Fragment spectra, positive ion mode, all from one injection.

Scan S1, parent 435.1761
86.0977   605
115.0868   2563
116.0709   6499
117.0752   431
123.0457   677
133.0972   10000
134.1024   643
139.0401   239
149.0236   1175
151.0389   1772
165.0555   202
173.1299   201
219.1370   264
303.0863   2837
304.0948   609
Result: Small ions: 133.0972 C5H13N2O2+, 116.0709 C5H10NO2+, 115.0868 C5H11N2O+. Formula: undetermined. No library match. RT 39 s.

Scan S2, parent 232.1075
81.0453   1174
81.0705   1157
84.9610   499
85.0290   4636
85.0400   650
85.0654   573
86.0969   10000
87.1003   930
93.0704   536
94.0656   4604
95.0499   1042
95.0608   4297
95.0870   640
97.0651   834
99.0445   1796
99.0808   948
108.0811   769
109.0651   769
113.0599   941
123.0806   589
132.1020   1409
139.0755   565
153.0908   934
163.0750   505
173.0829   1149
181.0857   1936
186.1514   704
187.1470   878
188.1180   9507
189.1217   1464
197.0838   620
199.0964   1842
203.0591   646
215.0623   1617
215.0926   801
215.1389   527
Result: Best ion formula, uncertain: C12H14N3O2+. This spectrum alone may not be enough to confirm it. (p = 0.82). RT 45 s.
Fragment ions: 188.1180 C11H14N3+; 181.0857 C8H11N3O2+•; 173.0829 C11H11NO+•; 163.0750 C10H11O2+; 139.0755 C8H11O2+; 113.0599 C6H9O2+; 109.0651 C7H9O+; 108.0811 C7H10N+; 99.0808 C6H11O+; 99.0445 C5H7O2+; 95.0608 C5H7N2+; 95.0499 C6H7O+; 94.0656 C6H8N+; 93.0704 C7H9+; 85.0654 C5H9O+; 85.0400 C3H5N2O+; 85.0290 C4H5O2+; 81.0705 C6H9+; 81.0453 C4H5N2+

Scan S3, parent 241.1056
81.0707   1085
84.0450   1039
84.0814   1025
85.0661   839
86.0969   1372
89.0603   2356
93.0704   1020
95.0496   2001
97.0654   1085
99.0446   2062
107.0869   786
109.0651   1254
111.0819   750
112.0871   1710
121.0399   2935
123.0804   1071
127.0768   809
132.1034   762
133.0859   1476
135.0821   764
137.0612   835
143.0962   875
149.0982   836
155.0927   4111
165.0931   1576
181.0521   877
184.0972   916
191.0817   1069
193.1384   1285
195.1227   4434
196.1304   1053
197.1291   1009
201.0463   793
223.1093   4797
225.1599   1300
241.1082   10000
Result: Small ions: 155.0927 C6H11N4O+, 133.0859 C6H13O3+, 112.0871 C5H10N3+, 109.0651 C7H9O+, 99.0446 C5H7O2+, 97.0654 C6H9O+, 95.0496 C6H7O+, 89.0603 C4H9O2+, 86.0969 C5H12N+, 84.0814 C5H10N+, 84.0450 C4H6NO+. Commonly read as 133.0859 (polyethylene glycol unit), 89.0603 (polyethylene glycol unit), 86.0969 (leucine or isoleucine immonium), though other structures fit. Formula: undetermined. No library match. RT 41 s.

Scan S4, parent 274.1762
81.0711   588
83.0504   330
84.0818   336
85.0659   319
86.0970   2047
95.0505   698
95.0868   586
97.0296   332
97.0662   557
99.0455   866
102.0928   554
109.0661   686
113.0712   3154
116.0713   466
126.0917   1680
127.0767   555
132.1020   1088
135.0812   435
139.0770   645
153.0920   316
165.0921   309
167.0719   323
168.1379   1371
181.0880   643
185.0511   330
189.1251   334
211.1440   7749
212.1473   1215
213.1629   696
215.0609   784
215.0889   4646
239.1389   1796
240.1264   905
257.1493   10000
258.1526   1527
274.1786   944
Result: Best ion formula, uncertain: C12H24N3O4+. Another ion of the same compound would help confirm this. (p = 0.73). RT 44 s.
Fragment ions: 274.1786 precursor; 257.1493 C12H21N2O4+; 239.1389 C12H19N2O3+; 211.1440 C11H19N2O2+; 168.1379 C10H18NO+; 132.1020 C6H14NO2+; 126.0917 C7H12NO+; 116.0713 C5H10NO2+; 113.0712 C5H9N2O+; 86.0970 C5H12N+

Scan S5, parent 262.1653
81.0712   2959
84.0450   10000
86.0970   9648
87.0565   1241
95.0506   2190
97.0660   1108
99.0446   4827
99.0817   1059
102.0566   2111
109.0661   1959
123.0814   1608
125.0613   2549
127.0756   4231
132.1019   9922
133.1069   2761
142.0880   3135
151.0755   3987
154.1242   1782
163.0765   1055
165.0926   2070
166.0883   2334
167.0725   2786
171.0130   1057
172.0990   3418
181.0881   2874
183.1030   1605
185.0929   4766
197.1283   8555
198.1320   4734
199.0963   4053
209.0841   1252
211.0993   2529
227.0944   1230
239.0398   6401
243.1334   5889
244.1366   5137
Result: Best ion formula, uncertain: C12H24NO5+. A better scan would help confirm this. RT 45 s.

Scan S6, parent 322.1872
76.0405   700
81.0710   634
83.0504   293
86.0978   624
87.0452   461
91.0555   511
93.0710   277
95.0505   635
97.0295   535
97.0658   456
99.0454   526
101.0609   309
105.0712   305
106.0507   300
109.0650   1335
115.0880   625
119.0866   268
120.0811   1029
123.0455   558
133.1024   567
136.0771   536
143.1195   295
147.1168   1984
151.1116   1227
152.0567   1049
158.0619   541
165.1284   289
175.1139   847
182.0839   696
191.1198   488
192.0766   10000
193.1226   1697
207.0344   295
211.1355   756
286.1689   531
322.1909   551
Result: Best ion formula, uncertain: C15H24N5O3+. (p = 0.51). RT 41 s.
Fragment ions: 322.1909 precursor; 193.1226 C12H17O2+; 192.0766 C9H10N3O2+; 152.0567 C5H6N5O+; 151.1116 C10H15O+; 147.1168 C11H15+; 120.0811 C8H10N+; 109.0650 C7H9O+; 97.0658 C6H9O+

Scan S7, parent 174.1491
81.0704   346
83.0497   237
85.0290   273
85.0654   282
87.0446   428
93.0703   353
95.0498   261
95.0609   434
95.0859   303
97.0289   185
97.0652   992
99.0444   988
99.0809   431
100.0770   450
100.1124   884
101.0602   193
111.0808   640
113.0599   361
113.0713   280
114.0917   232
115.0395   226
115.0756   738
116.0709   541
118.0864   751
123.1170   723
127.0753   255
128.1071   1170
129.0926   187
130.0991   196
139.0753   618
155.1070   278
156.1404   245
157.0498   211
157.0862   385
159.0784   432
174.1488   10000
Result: Ion C9H20NO2+, likely [M+H]+ of C9H19NO2; structure open. (p = 0.76). RT 40 s.
Fragment ions: 174.1488 precursor; 128.1071 C7H14NO+; 118.0864 C5H12NO2+; 116.0709 C5H10NO2+; 115.0756 C6H11O2+; 114.0917 C6H12NO+; 111.0808 C7H11O+; 101.0602 C5H9O2+; 100.1124 C6H14N+; 99.0809 C6H11O+; 97.0652 C6H9O+; 95.0859 C7H11+; 95.0498 C6H7O+; 93.0703 C7H9+; 87.0446 C4H7O2+; 85.0654 C5H9O+; 85.0290 C4H5O2+; 83.0497 C5H7O+; 81.0704 C6H9+

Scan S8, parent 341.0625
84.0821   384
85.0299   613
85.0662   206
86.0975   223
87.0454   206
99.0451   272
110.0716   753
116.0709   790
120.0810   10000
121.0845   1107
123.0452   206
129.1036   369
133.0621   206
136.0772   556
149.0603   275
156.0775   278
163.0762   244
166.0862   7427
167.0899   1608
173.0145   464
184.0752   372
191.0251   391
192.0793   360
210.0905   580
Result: Small ions: 120.0810 C8H10N+, 116.0709 C5H10NO2+, 110.0716 C5H8N3+. Commonly read as 120.0810 (phenylalanine immonium), though other structures fit. Formula: undetermined. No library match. RT 34 s.

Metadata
Organism or sample type: Homo sapiens
Instrument: Q Exactive
Preparation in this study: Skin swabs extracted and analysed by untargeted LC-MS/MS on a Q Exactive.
Material: skin swab
Study: MS Person Group 2
Tags: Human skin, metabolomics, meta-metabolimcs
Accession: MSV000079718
